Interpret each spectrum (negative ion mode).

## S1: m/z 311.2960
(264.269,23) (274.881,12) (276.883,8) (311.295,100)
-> Ion formula C20H39O2-; adduct and structure open. RT 664 s.

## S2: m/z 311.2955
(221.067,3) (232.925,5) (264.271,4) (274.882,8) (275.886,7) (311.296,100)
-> Tentative composition C20H39O2-. RT 667 s.

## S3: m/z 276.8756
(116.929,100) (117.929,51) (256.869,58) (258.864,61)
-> Reads as inorganic or metal-containing ion. RT 700 s.

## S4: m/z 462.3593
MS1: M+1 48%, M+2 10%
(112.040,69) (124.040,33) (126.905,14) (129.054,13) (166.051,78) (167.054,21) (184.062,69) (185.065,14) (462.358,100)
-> Tentative composition C28H48NO4-. RT 655 s.
Fragment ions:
  m/z 112.040 C5H6NO2-
  m/z 124.040 C6H6NO2-
  m/z 166.051 C8H8NO3-
  m/z 184.062 C8H10NO4-
  m/z 462.358 C28H48NO4- precursor

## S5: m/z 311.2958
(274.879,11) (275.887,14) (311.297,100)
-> Tentative composition C20H39O2-. A better scan would help confirm this. RT 669 s.

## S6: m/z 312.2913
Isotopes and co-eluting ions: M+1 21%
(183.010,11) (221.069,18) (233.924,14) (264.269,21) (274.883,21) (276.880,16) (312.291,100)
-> Ion formula C19H38NO2-; adduct and structure open. A better scan would help confirm this. RT 651 s.

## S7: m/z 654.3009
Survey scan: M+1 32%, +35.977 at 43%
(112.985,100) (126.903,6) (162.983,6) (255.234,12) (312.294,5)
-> Formula candidates: C36H43F3N3O3S-, score 0.25. RT 642 s.

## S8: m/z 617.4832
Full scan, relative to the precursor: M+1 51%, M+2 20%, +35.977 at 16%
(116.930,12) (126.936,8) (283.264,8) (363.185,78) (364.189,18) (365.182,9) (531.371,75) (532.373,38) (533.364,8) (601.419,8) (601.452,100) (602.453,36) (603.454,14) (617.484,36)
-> Formula candidates: C35H69O6S-, score 0.08. RT 645 s.

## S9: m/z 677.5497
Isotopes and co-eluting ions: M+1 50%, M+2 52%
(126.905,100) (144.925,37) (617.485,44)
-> Reads as inorganic or metal-containing ion. A better scan would help confirm this. RT 657 s.

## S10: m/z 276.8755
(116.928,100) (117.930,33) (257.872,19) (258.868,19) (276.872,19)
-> Reads as inorganic or metal-containing ion. RT 699 s.

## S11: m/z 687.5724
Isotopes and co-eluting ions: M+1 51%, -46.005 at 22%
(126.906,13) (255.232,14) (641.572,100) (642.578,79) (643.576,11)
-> Reads as inorganic or metal-containing ion. RT 660 s.

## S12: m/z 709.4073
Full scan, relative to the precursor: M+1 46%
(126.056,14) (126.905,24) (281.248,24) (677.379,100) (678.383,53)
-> Precursor loses CH4O to 677.379. RT 664 s.

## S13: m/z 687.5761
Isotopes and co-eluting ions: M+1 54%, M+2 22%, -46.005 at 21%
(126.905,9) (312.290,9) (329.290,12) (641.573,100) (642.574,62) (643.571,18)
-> Reads as inorganic or metal-containing ion. RT 659 s.

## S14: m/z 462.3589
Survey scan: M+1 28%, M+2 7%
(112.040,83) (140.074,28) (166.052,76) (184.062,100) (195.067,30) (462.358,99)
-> Tentative composition C28H48NO4-. RT 659 s.
Fragment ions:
  m/z 112.040 C5H6NO2-
  m/z 184.062 C8H10NO4-
  m/z 195.067 C10H11O4-
  m/z 462.358 C28H48NO4- precursor

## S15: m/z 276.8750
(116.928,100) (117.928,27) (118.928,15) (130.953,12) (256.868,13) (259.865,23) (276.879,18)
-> Reads as inorganic or metal-containing ion. RT 702 s.

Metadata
Sample origin: Asparagopsis taxiformis
Mass spectrometer: Bruker timsTOF
Sample metadata: material: gametophyte thalli; sampling year: 2021; time: Winter; fractiontype: F'; sample source: sample
Study: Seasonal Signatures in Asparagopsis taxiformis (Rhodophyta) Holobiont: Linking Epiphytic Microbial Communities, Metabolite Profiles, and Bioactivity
